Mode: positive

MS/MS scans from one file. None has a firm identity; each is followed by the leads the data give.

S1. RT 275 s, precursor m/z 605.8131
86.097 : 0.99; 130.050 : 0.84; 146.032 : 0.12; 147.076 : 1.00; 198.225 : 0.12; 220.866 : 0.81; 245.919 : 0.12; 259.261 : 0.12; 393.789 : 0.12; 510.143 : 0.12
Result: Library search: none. Formula: undetermined. Fragments with one fitting formula: 147.076 C5H11N2O3+, 130.050 C5H8NO3+, 86.097 C5H12N+.

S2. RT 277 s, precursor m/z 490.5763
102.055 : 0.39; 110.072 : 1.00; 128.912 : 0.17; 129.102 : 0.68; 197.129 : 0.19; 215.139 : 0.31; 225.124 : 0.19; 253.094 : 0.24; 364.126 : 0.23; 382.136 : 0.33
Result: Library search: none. Formula: undetermined. Fragments with one fitting formula: 129.102 C6H13N2O+, 110.072 C5H8N3+, 102.055 C4H8NO2+.

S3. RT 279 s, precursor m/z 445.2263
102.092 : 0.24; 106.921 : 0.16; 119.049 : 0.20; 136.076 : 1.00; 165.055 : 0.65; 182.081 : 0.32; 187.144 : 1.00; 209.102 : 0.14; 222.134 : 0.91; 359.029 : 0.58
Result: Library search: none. Formula: undetermined. Fragments with one fitting formula: 136.076 C8H10NO+, 102.092 C5H12NO+.
